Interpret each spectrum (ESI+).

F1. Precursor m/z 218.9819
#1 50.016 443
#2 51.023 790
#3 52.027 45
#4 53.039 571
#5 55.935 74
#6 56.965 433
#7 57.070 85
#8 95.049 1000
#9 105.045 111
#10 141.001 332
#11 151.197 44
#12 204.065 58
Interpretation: No annotation. Observed at 121 s.

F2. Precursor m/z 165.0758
#1 50.016 142 <C4H2+•>
#2 51.023 111 <C4H3+>
#3 51.940 80
#4 53.003 225 <C3HO+>
#5 55.018 112 <C3H3O+>
#6 55.055 188 <C4H7+>
#7 55.935 266
#8 56.965 1000
#9 57.070 477 <C4H9+>
#10 57.935 100
#11 58.074 89
#12 65.939 75
#13 66.939 85
#14 67.054 94 <C5H7+>
#15 69.034 590 <C4H5O+>
#16 83.049 167 <C5H7O+>
#17 85.028 127 <C4H5O2+>
#18 90.948 104
#19 91.054 103
#20 95.049 79
#21 108.958 83
#22 111.044 95 <C6H7O2+>
#23 113.964 93
#24 116.966 93
#25 118.963 149
#26 119.085 80
#27 129.055 77 <C6H9O3+>
#28 141.979 111
Interpretation: C6H13O5+; most likely C6H12O5 as [M+H]+. No structure assigned. Confidence 0.78. Observed at 410 s.

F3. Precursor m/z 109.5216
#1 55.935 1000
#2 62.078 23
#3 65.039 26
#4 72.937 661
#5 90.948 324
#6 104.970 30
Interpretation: Reads as inorganic or metal-containing ion. Confidence 0.80. Observed at 442 s.

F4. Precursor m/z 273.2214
#1 51.023 186 <C4H3+>
#2 53.039 86 <C4H5+>
#3 55.054 135 <C4H7+>
#4 56.965 289
#5 65.039 306 <C5H5+>
#6 67.054 138 <C5H7+>
#7 79.054 130 <C6H7+>
#8 81.070 137 <C6H9+>
#9 83.086 125 <C6H11+>
#10 91.054 439 <C7H7+>
#11 91.924 320
#12 93.070 110 <C7H9+>
#13 95.049 115 <C6H7O+>
#14 105.070 158 <C8H9+>
#15 107.085 120 <C8H11+>
#16 119.975 71
#17 133.102 156 <C10H13+>
#18 135.117 133 <C10H15+>
#19 145.101 143 <C11H13+>
#20 151.114 84
#21 159.117 126 <C12H15+>
#22 173.133 91 <C13H17+>
#23 199.148 182 <C15H19+>
#24 215.179 155 <C16H23+>
#25 249.159 70
#26 255.211 1000 <C19H27+>
#27 256.214 82
#28 273.221 329 <C19H29O+ (precursor)>
Interpretation: C19H29O+; most likely C19H28O as [M+H]+. No structure assigned. Class: Steroids and steroid derivatives. Confidence 0.84. Observed at 525 s.
Structure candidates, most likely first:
  5a-Androst-3-en-17-one, CC12CCC3C(CCC4C=CCCC43C)C1CCC2=O as [M+H]+, p=29%
  11-methylpentacyclo[8.8.0.02,7.05,7.011,16]octadecan-14-one, CC12CCC(=O)CC1CCC1C2CCC23CC2CCC13 as [M+H]+, p=14%
  CC1CCC2=C1CCC1C2CCC2CC(=O)CCC21C as [M+H]+, p=5%
  Dihydrotestosterone, CC12CCC3C(CCC4CC(=O)CCC43C)C1CCC2O as [M+H-H2O]+, p=5%
  other, p=47%

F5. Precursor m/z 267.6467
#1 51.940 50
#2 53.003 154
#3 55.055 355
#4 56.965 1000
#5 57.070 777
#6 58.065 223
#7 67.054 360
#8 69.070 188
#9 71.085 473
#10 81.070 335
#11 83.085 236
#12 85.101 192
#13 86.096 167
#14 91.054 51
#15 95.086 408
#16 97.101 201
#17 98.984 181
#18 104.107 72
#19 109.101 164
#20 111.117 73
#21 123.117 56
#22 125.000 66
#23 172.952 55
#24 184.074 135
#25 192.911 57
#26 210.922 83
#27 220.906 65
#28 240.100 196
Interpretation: Fragments with one fitting formula: 67.054 C5H7+, 58.065 C3H8N+, 57.070 C4H9+, 55.055 C4H7+. Observed at 858 s.

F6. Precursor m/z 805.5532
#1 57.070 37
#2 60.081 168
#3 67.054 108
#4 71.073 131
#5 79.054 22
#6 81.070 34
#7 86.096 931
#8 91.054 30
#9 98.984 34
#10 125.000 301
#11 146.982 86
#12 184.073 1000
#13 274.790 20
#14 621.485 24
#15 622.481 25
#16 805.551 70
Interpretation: Tentatively the lipid PC 38:7 (C46H78NO8P, [M+H]+). What was isolated is the M+1 isotope of that ion. Confidence 0.59. Observed at 906 s.

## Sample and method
Species: Homo sapiens
MS platform: Q Exactive
Sample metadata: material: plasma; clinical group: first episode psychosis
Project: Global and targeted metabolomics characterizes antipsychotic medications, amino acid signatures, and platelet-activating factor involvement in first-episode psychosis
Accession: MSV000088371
